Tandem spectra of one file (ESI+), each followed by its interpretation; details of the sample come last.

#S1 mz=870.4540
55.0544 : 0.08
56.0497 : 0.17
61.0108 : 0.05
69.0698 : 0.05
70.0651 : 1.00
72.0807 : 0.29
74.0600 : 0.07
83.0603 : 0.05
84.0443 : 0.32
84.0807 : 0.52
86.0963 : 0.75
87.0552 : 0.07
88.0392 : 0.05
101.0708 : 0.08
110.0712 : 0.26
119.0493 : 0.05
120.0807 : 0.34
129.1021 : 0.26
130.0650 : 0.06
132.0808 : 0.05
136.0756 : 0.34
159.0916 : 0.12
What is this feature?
Small ions: 159.0916 C10H11N2+, 136.0756 C8H10NO+, 132.0808 C9H10N+, 130.0650 C9H8N+, 129.1021 C6H13N2O+, 120.0807 C8H10N+, 110.0712 C5H8N3+, 101.0708 C4H9N2O+, 88.0392 C3H6NO2+, 87.0552 C3H7N2O+, 86.0963 C5H12N+, 84.0807 C5H10N+, 84.0443 C4H6NO+, 83.0603 C4H7N2+, 74.0600 C3H8NO+, 72.0807 C4H10N+, 70.0651 C4H8N+, 69.0698 C5H9+, 56.0497 C3H6N+, 55.0544 C4H7+. RT = 5.1 min

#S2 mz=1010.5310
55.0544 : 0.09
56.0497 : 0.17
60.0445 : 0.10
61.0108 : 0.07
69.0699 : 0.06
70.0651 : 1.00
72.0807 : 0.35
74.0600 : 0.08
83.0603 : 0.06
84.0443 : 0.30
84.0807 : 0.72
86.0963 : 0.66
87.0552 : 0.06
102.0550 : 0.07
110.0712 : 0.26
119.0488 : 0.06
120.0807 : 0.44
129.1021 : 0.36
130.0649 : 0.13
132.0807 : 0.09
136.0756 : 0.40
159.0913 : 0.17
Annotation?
Ion formula probably C52H84NO14S2+. This ion alone may not settle the call. (p = 0.81). RT = 5.1 min.
Assigned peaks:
  m/z 136.0756 C8H10NO+
  m/z 132.0807 C9H10N+
  m/z 130.0649 C9H8N+
  m/z 120.0807 C8H10N+
  m/z 119.0488 C8H7O+
  m/z 102.0550 C4H8NO2+
  m/z 86.0963 C5H12N+
  m/z 84.0807 C5H10N+
  m/z 84.0443 C4H6NO+
  m/z 74.0600 C3H8NO+
  m/z 72.0807 C4H10N+
  m/z 70.0651 C4H8N+
  m/z 69.0699 C5H9+
  m/z 61.0108 C2H5S+
  m/z 60.0445 C2H6NO+
  m/z 56.0497 C3H6N+
  m/z 55.0544 C4H7+

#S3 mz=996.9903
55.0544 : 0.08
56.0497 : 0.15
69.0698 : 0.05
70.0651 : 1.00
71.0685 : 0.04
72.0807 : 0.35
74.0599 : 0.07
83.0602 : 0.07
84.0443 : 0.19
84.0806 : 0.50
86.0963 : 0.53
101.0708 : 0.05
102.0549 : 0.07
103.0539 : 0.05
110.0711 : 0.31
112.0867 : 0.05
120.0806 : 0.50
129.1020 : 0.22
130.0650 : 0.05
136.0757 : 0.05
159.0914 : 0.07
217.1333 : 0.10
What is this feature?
Small ions: 159.0914 C10H11N2+, 129.1020 C6H13N2O+, 120.0806 C8H10N+, 110.0711 C5H8N3+, 102.0549 C4H8NO2+, 86.0963 C5H12N+, 84.0806 C5H10N+, 84.0443 C4H6NO+, 83.0602 C4H7N2+, 74.0599 C3H8NO+, 72.0807 C4H10N+, 70.0651 C4H8N+, 56.0497 C3H6N+, 55.0544 C4H7+. RT = 5.1 min

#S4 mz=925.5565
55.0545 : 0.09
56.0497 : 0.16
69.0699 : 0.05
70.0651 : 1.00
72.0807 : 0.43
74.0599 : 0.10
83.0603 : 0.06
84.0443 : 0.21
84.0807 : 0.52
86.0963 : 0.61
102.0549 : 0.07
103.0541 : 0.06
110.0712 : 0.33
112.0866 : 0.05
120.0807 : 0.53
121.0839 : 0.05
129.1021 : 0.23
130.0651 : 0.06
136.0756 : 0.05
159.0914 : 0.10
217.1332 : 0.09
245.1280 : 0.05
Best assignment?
Small ions: 159.0914 C10H11N2+, 130.0651 C9H8N+, 129.1021 C6H13N2O+, 120.0807 C8H10N+, 110.0712 C5H8N3+, 103.0541 C8H7+, 102.0549 C4H8NO2+, 86.0963 C5H12N+, 84.0807 C5H10N+, 84.0443 C4H6NO+, 83.0603 C4H7N2+, 74.0599 C3H8NO+, 72.0807 C4H10N+, 70.0651 C4H8N+, 56.0497 C3H6N+, 55.0545 C4H7+. RT = 5.1 min

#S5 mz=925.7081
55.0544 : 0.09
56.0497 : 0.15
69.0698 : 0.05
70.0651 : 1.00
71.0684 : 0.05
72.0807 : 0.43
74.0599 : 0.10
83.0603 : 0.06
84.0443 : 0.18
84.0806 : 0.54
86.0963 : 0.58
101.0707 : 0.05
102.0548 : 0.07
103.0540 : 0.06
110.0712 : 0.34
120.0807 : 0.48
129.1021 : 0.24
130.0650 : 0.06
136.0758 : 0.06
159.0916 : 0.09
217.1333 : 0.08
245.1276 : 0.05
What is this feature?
Small ions: 159.0916 C10H11N2+, 136.0758 C8H10NO+, 130.0650 C9H8N+, 129.1021 C6H13N2O+, 120.0807 C8H10N+, 110.0712 C5H8N3+, 103.0540 C8H7+, 102.0548 C4H8NO2+, 86.0963 C5H12N+, 84.0806 C5H10N+, 84.0443 C4H6NO+, 83.0603 C4H7N2+, 74.0599 C3H8NO+, 72.0807 C4H10N+, 70.0651 C4H8N+, 56.0497 C3H6N+, 55.0544 C4H7+. RT = 5.1 min

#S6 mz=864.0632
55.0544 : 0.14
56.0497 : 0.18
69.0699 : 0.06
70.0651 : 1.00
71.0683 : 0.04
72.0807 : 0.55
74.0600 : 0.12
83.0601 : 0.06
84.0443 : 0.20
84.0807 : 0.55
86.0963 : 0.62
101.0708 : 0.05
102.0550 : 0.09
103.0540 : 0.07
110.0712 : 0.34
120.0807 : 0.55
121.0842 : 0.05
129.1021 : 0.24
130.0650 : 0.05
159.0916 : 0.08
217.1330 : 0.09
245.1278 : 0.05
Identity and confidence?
Small ions: 159.0916 C10H11N2+, 129.1021 C6H13N2O+, 120.0807 C8H10N+, 110.0712 C5H8N3+, 103.0540 C8H7+, 102.0550 C4H8NO2+, 101.0708 C4H9N2O+, 86.0963 C5H12N+, 84.0807 C5H10N+, 84.0443 C4H6NO+, 83.0601 C4H7N2+, 74.0600 C3H8NO+, 72.0807 C4H10N+, 70.0651 C4H8N+, 69.0699 C5H9+, 56.0497 C3H6N+, 55.0544 C4H7+. RT = 5.1 min

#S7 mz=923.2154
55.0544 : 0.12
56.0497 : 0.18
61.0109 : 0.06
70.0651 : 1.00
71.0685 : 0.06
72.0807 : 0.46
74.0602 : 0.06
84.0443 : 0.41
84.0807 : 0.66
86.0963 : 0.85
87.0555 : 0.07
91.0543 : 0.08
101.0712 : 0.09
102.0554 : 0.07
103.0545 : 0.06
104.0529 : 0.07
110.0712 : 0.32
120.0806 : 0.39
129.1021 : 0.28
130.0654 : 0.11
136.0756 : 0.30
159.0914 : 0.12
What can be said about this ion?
Small ions: 159.0914 C10H11N2+, 136.0756 C8H10NO+, 130.0654 C9H8N+, 129.1021 C6H13N2O+, 120.0806 C8H10N+, 110.0712 C5H8N3+, 103.0545 C8H7+, 102.0554 C4H8NO2+, 101.0712 C4H9N2O+, 91.0543 C7H7+, 87.0555 C3H7N2O+, 86.0963 C5H12N+, 84.0807 C5H10N+, 84.0443 C4H6NO+, 74.0602 C3H8NO+, 72.0807 C4H10N+, 70.0651 C4H8N+, 56.0497 C3H6N+, 55.0544 C4H7+. RT = 5.1 min

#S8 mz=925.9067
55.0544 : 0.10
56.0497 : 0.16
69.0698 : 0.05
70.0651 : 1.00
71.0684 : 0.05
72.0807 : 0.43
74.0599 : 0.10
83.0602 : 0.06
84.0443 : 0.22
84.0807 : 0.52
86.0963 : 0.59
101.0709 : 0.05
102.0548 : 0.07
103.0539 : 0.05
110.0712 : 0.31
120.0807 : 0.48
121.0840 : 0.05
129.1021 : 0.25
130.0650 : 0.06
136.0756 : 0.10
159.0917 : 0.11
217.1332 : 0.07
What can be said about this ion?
Small ions: 159.0917 C10H11N2+, 136.0756 C8H10NO+, 130.0650 C9H8N+, 129.1021 C6H13N2O+, 120.0807 C8H10N+, 110.0712 C5H8N3+, 102.0548 C4H8NO2+, 86.0963 C5H12N+, 84.0807 C5H10N+, 84.0443 C4H6NO+, 83.0602 C4H7N2+, 74.0599 C3H8NO+, 72.0807 C4H10N+, 70.0651 C4H8N+, 56.0497 C3H6N+, 55.0544 C4H7+. RT = 5.1 min

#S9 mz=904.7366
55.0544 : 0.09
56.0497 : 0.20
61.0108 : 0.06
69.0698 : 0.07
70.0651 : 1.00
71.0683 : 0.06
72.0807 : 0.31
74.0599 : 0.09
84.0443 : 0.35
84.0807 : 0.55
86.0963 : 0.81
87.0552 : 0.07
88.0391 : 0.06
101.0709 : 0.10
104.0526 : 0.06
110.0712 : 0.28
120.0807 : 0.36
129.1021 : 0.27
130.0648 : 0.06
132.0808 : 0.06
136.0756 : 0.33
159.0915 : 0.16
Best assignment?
Small ions: 159.0915 C10H11N2+, 136.0756 C8H10NO+, 132.0808 C9H10N+, 130.0648 C9H8N+, 129.1021 C6H13N2O+, 120.0807 C8H10N+, 110.0712 C5H8N3+, 101.0709 C4H9N2O+, 88.0391 C3H6NO2+, 87.0552 C3H7N2O+, 86.0963 C5H12N+, 84.0807 C5H10N+, 84.0443 C4H6NO+, 74.0599 C3H8NO+, 72.0807 C4H10N+, 70.0651 C4H8N+, 69.0698 C5H9+, 56.0497 C3H6N+, 55.0544 C4H7+. RT = 5.1 min

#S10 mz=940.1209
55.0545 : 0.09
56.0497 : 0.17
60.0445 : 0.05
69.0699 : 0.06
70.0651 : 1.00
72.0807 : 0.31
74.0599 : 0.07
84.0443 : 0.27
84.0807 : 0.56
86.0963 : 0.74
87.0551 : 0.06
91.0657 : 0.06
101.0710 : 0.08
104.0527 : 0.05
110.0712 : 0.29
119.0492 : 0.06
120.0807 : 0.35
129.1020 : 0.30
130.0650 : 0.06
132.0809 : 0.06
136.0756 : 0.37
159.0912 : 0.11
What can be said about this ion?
Small ions: 159.0912 C10H11N2+, 136.0756 C8H10NO+, 132.0809 C9H10N+, 130.0650 C9H8N+, 129.1020 C6H13N2O+, 120.0807 C8H10N+, 110.0712 C5H8N3+, 101.0710 C4H9N2O+, 87.0551 C3H7N2O+, 86.0963 C5H12N+, 84.0807 C5H10N+, 84.0443 C4H6NO+, 74.0599 C3H8NO+, 72.0807 C4H10N+, 70.0651 C4H8N+, 69.0699 C5H9+, 56.0497 C3H6N+, 55.0545 C4H7+. RT = 5.1 min

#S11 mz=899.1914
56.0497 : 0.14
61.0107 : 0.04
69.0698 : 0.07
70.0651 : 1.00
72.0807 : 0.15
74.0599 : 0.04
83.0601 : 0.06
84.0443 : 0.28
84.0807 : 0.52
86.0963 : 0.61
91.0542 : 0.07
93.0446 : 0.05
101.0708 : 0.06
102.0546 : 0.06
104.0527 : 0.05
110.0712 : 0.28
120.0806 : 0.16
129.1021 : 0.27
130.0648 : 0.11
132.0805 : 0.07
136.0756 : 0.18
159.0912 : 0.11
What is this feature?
Small ions: 159.0912 C10H11N2+, 136.0756 C8H10NO+, 132.0805 C9H10N+, 130.0648 C9H8N+, 129.1021 C6H13N2O+, 120.0806 C8H10N+, 110.0712 C5H8N3+, 102.0546 C4H8NO2+, 101.0708 C4H9N2O+, 91.0542 C7H7+, 86.0963 C5H12N+, 84.0807 C5H10N+, 84.0443 C4H6NO+, 83.0601 C4H7N2+, 72.0807 C4H10N+, 70.0651 C4H8N+, 69.0698 C5H9+, 56.0497 C3H6N+. RT = 5.1 min

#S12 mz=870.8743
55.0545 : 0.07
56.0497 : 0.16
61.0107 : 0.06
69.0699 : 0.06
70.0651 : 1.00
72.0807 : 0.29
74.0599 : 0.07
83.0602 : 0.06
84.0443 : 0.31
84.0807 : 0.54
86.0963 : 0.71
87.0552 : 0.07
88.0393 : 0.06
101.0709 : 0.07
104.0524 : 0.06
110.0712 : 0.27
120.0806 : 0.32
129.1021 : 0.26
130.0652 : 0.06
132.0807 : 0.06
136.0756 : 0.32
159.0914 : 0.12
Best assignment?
Small ions: 159.0914 C10H11N2+, 136.0756 C8H10NO+, 132.0807 C9H10N+, 130.0652 C9H8N+, 129.1021 C6H13N2O+, 120.0806 C8H10N+, 110.0712 C5H8N3+, 101.0709 C4H9N2O+, 88.0393 C3H6NO2+, 87.0552 C3H7N2O+, 86.0963 C5H12N+, 84.0807 C5H10N+, 84.0443 C4H6NO+, 83.0602 C4H7N2+, 74.0599 C3H8NO+, 72.0807 C4H10N+, 70.0651 C4H8N+, 69.0699 C5H9+, 56.0497 C3H6N+, 55.0545 C4H7+. RT = 5.1 min

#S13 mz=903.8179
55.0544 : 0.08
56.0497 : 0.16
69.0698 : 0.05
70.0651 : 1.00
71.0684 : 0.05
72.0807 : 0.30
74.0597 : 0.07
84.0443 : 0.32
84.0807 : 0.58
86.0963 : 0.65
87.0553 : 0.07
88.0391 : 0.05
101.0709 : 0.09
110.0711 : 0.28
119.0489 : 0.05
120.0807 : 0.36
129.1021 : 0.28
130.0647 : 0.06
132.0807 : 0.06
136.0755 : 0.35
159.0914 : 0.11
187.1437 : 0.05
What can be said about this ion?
Small ions: 159.0914 C10H11N2+, 136.0755 C8H10NO+, 132.0807 C9H10N+, 130.0647 C9H8N+, 129.1021 C6H13N2O+, 120.0807 C8H10N+, 110.0711 C5H8N3+, 101.0709 C4H9N2O+, 87.0553 C3H7N2O+, 86.0963 C5H12N+, 84.0807 C5H10N+, 84.0443 C4H6NO+, 74.0597 C3H8NO+, 72.0807 C4H10N+, 70.0651 C4H8N+, 56.0497 C3H6N+, 55.0544 C4H7+. RT = 5.1 min

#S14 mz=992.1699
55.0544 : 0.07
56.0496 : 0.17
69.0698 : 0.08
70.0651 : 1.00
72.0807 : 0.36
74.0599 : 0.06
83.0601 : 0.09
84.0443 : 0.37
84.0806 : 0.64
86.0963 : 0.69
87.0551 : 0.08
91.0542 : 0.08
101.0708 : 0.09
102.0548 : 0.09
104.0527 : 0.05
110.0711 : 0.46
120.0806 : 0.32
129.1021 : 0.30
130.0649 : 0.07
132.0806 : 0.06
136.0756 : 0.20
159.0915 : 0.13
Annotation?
Small ions: 159.0915 C10H11N2+, 136.0756 C8H10NO+, 132.0806 C9H10N+, 130.0649 C9H8N+, 129.1021 C6H13N2O+, 120.0806 C8H10N+, 110.0711 C5H8N3+, 102.0548 C4H8NO2+, 101.0708 C4H9N2O+, 91.0542 C7H7+, 87.0551 C3H7N2O+, 86.0963 C5H12N+, 84.0806 C5H10N+, 84.0443 C4H6NO+, 83.0601 C4H7N2+, 74.0599 C3H8NO+, 72.0807 C4H10N+, 70.0651 C4H8N+, 69.0698 C5H9+, 56.0496 C3H6N+, 55.0544 C4H7+. RT = 5.1 min

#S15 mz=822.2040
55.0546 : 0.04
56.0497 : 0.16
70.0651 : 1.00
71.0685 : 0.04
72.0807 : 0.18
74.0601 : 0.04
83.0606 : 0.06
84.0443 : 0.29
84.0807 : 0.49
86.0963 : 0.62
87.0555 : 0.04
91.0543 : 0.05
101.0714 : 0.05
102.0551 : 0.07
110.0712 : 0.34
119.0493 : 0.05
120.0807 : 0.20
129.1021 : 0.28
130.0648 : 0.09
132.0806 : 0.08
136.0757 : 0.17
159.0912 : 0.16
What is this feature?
Small ions: 159.0912 C10H11N2+, 136.0757 C8H10NO+, 132.0806 C9H10N+, 130.0648 C9H8N+, 129.1021 C6H13N2O+, 120.0807 C8H10N+, 110.0712 C5H8N3+, 102.0551 C4H8NO2+, 91.0543 C7H7+, 86.0963 C5H12N+, 84.0807 C5H10N+, 84.0443 C4H6NO+, 83.0606 C4H7N2+, 72.0807 C4H10N+, 70.0651 C4H8N+, 56.0497 C3H6N+. RT = 5.1 min

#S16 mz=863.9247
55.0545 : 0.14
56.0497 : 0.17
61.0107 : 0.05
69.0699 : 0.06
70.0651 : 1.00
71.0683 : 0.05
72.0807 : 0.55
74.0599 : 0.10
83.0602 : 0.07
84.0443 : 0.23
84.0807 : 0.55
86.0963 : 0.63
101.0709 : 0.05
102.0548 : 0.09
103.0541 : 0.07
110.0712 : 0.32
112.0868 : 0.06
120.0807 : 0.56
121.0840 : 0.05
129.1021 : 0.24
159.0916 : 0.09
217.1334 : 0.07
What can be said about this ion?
Small ions: 159.0916 C10H11N2+, 129.1021 C6H13N2O+, 120.0807 C8H10N+, 112.0868 C5H10N3+, 110.0712 C5H8N3+, 103.0541 C8H7+, 102.0548 C4H8NO2+, 101.0709 C4H9N2O+, 86.0963 C5H12N+, 84.0807 C5H10N+, 84.0443 C4H6NO+, 83.0602 C4H7N2+, 74.0599 C3H8NO+, 72.0807 C4H10N+, 70.0651 C4H8N+, 69.0699 C5H9+, 56.0497 C3H6N+, 55.0545 C4H7+. RT = 5.1 min

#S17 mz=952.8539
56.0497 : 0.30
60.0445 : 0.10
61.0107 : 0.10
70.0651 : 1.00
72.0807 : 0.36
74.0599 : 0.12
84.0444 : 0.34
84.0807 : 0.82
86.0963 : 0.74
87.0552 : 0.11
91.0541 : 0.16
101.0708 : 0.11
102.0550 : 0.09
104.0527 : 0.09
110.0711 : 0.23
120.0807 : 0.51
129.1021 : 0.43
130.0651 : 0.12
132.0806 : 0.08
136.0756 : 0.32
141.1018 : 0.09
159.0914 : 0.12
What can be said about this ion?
Small ions: 159.0914 C10H11N2+, 136.0756 C8H10NO+, 132.0806 C9H10N+, 130.0651 C9H8N+, 129.1021 C6H13N2O+, 120.0807 C8H10N+, 110.0711 C5H8N3+, 102.0550 C4H8NO2+, 101.0708 C4H9N2O+, 91.0541 C7H7+, 87.0552 C3H7N2O+, 86.0963 C5H12N+, 84.0807 C5H10N+, 84.0444 C4H6NO+, 74.0599 C3H8NO+, 72.0807 C4H10N+, 70.0651 C4H8N+, 60.0445 C2H6NO+, 56.0497 C3H6N+. RT = 5.1 min

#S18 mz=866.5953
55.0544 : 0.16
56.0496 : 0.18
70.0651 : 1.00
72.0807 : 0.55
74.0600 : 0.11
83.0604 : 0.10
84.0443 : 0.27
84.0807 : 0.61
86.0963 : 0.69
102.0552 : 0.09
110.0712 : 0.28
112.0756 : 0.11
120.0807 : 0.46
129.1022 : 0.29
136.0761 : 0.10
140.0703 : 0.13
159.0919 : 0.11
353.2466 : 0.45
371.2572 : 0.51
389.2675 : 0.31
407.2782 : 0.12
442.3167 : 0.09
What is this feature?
Ion formula probably C48H84NO12+. This ion alone may not settle the call. (p = 0.88). RT = 5.1 min.
Assigned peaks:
  m/z 442.3167 C24H44NO6+
  m/z 407.2782 C24H39O5+
  m/z 389.2675 C24H37O4+
  m/z 371.2572 C24H35O3+
  m/z 353.2466 C24H33O2+
  m/z 140.0703 C7H10NO2+
  m/z 136.0761 C8H10NO+
  m/z 120.0807 C8H10N+
  m/z 112.0756 C6H10NO+
  m/z 102.0552 C4H8NO2+
  m/z 86.0963 C5H12N+
  m/z 84.0807 C5H10N+
  m/z 84.0443 C4H6NO+
  m/z 74.0600 C3H8NO+
  m/z 72.0807 C4H10N+
  m/z 70.0651 C4H8N+
  m/z 56.0496 C3H6N+
  m/z 55.0544 C4H7+

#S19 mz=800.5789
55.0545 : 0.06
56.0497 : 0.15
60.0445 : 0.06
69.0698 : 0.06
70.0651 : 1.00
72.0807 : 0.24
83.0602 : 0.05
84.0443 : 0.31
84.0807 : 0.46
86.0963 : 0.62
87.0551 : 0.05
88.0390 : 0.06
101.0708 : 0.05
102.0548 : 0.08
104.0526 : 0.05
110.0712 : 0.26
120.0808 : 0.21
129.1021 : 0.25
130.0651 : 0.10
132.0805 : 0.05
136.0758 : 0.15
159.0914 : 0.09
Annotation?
Small ions: 159.0914 C10H11N2+, 136.0758 C8H10NO+, 132.0805 C9H10N+, 130.0651 C9H8N+, 129.1021 C6H13N2O+, 120.0808 C8H10N+, 110.0712 C5H8N3+, 102.0548 C4H8NO2+, 88.0390 C3H6NO2+, 87.0551 C3H7N2O+, 86.0963 C5H12N+, 84.0807 C5H10N+, 84.0443 C4H6NO+, 72.0807 C4H10N+, 70.0651 C4H8N+, 69.0698 C5H9+, 60.0445 C2H6NO+, 56.0497 C3H6N+, 55.0545 C4H7+. RT = 5.1 min

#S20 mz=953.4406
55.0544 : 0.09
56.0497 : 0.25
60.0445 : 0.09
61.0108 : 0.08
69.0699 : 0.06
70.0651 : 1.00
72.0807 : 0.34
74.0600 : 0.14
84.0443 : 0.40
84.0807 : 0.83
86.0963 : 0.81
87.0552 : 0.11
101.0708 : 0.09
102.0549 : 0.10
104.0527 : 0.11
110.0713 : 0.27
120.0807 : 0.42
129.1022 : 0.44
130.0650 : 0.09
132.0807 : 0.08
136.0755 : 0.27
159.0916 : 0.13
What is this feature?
Ion formula probably C47H62N8NaO12+. This ion alone may not settle the call. (p = 0.51). RT = 5.2 min.
Assigned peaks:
  m/z 159.0916 C10H11N2+
  m/z 136.0755 C8H10NO+
  m/z 132.0807 C9H10N+
  m/z 130.0650 C9H8N+
  m/z 129.1022 C6H13N2O+
  m/z 120.0807 C8H10N+
  m/z 110.0713 C5H8N3+
  m/z 102.0549 C4H8NO2+
  m/z 101.0708 C4H9N2O+
  m/z 87.0552 C3H7N2O+
  m/z 86.0963 C5H12N+
  m/z 84.0807 C5H10N+
  m/z 84.0443 C4H6NO+
  m/z 74.0600 C3H8NO+
  m/z 72.0807 C4H10N+
  m/z 70.0651 C4H8N+
  m/z 69.0699 C5H9+
  m/z 60.0445 C2H6NO+
  m/z 56.0497 C3H6N+
  m/z 55.0544 C4H7+

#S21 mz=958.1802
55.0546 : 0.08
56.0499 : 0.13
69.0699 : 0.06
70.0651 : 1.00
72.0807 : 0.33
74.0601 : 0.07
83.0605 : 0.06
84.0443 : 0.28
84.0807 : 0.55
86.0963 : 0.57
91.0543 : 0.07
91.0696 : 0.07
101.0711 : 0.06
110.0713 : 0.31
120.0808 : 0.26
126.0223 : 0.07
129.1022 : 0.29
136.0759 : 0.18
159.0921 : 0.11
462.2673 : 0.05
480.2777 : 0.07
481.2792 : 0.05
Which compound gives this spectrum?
Small ions: 159.0921 C10H11N2+, 136.0759 C8H10NO+, 129.1022 C6H13N2O+, 120.0808 C8H10N+, 110.0713 C5H8N3+, 101.0711 C4H9N2O+, 91.0543 C7H7+, 86.0963 C5H12N+, 84.0807 C5H10N+, 84.0443 C4H6NO+, 83.0605 C4H7N2+, 74.0601 C3H8NO+, 72.0807 C4H10N+, 70.0651 C4H8N+, 69.0699 C5H9+, 56.0499 C3H6N+, 55.0546 C4H7+. RT = 5.2 min

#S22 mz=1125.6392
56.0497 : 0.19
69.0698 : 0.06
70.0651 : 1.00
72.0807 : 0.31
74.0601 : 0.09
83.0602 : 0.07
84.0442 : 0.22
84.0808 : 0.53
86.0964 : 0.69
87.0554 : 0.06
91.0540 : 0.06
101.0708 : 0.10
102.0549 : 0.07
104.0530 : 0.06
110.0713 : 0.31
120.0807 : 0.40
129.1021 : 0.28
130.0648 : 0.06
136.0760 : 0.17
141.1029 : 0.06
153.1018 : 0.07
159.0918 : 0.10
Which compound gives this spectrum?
Small ions: 159.0918 C10H11N2+, 141.1029 C7H13N2O+, 136.0760 C8H10NO+, 130.0648 C9H8N+, 129.1021 C6H13N2O+, 120.0807 C8H10N+, 102.0549 C4H8NO2+, 101.0708 C4H9N2O+, 91.0540 C7H7+, 87.0554 C3H7N2O+, 86.0964 C5H12N+, 84.0808 C5H10N+, 84.0442 C4H6NO+, 83.0602 C4H7N2+, 74.0601 C3H8NO+, 72.0807 C4H10N+, 70.0651 C4H8N+, 69.0698 C5H9+, 56.0497 C3H6N+. RT = 5.2 min

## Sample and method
Organism: Mus musculus
Acquired on: Q Exactive
Genotype: Baat knockout
Extract: 70% methanol
Material: liver
Title: BAAT knockout mouse metabolome
